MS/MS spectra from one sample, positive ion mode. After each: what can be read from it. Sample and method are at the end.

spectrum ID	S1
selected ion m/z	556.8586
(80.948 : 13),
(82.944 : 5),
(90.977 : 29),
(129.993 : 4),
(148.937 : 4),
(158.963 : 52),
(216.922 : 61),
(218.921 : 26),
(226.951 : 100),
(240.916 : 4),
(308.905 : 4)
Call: Likely inorganic or metal-containing ion. Estimated probability 0.80. Retention 10.5 min.

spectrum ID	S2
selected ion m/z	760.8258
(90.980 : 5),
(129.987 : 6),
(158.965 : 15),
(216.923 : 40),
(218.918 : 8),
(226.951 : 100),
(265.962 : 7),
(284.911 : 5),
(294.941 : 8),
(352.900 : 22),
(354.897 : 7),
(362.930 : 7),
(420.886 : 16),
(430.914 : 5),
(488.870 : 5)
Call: Probably not a sample metabolite as such: salt cluster ion, C10H10O20ClNa12+. A better scan would help confirm this. Estimated probability 0.73. Retention 10.5 min.

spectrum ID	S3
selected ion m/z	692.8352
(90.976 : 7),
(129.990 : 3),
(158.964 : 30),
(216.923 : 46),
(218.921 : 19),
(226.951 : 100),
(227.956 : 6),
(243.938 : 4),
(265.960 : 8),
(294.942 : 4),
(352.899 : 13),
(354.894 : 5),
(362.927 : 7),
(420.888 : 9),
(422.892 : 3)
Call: Likely inorganic or metal-containing ion. Estimated probability 0.80. Retention 10.6 min.

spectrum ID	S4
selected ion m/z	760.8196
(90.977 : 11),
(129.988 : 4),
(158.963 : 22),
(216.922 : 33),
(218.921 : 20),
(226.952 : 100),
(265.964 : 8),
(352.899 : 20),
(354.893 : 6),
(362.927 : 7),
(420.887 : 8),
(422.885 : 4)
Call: Probably not a sample metabolite as such: salt cluster ion, C10H10O20ClNa12+. Estimated probability 0.74. Retention 10.6 min.

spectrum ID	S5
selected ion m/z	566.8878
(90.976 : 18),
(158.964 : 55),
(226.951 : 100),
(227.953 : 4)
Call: Likely inorganic or metal-containing ion. Estimated probability 0.80. Retention 10.6 min.

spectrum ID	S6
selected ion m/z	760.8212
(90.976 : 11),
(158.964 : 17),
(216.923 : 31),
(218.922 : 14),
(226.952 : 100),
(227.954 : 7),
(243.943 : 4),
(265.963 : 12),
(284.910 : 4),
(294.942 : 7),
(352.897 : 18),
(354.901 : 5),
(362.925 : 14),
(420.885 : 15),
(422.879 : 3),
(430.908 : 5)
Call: Probably not a sample metabolite as such: salt cluster ion, C10H10O20ClNa12+. Estimated probability 0.74. Retention 10.6 min.

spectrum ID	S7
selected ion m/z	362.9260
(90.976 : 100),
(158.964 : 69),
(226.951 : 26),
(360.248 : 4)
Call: Likely inorganic or metal-containing ion. Estimated probability 0.80. Retention 10.7 min.

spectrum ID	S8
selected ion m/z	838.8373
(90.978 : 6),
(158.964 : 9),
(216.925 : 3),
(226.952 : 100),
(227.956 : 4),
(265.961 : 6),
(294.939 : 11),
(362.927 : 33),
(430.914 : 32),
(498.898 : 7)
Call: Probably not a sample metabolite as such: salt cluster ion, C9H8O17F12P2Na7+. Estimated probability 0.76. Retention 10.7 min.

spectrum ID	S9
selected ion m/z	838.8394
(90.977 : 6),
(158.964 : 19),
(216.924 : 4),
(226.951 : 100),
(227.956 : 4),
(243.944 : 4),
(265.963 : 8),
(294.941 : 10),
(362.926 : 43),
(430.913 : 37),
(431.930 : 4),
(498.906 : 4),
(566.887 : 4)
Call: Probably not a sample metabolite as such: salt cluster ion, C9H8O17F12P2Na7+. Estimated probability 0.76. Retention 10.8 min.

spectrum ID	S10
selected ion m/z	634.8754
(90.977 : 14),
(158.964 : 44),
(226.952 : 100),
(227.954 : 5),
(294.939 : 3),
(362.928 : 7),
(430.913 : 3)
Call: Likely inorganic or metal-containing ion. Estimated probability 0.80. Retention 10.8 min.

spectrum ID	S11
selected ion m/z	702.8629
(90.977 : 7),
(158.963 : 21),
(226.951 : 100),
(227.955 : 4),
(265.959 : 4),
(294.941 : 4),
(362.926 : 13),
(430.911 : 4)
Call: Probably not a sample metabolite as such: salt cluster ion, C7H14O21P2Na9+. Estimated probability 0.82. Retention 10.8 min.

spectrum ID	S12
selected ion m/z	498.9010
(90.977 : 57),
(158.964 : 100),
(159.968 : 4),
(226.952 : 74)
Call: Probably not a sample metabolite as such: salt cluster ion, C7H3O10F6Na6+. Estimated probability 0.96. Retention 10.8 min.

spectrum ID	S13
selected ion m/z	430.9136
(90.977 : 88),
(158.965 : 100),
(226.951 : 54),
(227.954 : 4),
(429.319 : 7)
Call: Likely inorganic or metal-containing ion. Estimated probability 0.80. Retention 10.9 min.

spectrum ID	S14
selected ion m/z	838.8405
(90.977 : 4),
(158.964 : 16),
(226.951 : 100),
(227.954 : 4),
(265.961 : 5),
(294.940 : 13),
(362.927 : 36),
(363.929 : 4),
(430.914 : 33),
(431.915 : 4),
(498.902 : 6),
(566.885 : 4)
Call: Probably not a sample metabolite as such: salt cluster ion, C12H8O20F6Na11+. Estimated probability 0.89. Retention 11.0 min.

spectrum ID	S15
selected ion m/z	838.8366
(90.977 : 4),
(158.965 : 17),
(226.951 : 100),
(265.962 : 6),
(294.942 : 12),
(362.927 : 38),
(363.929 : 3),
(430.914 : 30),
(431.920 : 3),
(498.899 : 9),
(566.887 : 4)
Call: Probably not a sample metabolite as such: salt cluster ion, C9H8O17F12P2Na7+. Estimated probability 0.76. Retention 11.0 min.

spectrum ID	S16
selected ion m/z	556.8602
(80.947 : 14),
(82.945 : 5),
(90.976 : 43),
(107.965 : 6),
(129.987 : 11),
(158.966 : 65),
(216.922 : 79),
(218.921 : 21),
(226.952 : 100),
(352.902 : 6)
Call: Likely inorganic or metal-containing ion. Estimated probability 0.80. Retention 11.0 min.

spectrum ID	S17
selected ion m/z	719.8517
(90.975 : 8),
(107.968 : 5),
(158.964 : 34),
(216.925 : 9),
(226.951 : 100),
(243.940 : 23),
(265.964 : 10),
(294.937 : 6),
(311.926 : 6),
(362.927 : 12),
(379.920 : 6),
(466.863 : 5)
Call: Probably not a sample metabolite as such: salt cluster ion, C9H9NO21Na11+. Estimated probability 0.83. Retention 11.1 min.

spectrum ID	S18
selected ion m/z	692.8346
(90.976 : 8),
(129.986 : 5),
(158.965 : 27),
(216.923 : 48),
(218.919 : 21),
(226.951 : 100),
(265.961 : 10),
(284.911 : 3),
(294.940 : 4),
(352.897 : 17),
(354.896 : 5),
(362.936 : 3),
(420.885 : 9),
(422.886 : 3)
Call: Likely inorganic or metal-containing ion. Estimated probability 0.80. Retention 11.1 min.

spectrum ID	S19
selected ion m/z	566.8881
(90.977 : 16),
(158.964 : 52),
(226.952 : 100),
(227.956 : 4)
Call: Likely inorganic or metal-containing ion. Estimated probability 0.80. Retention 11.2 min.

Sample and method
Acquired on: impact
Study design: Fecal metabolomics of children and adolescents with type 1 diabetes compared with healthy controls. Stool extracts were analysed by untargeted LC-MS/MS, with solvent, resuspension and no-injection blanks and standard mixes as controls.
Run details: method: C18 reverse phase, positive ESI, Bruker Maxis Impact; run type: blank
Dataset: SEED Grants - - Fecal
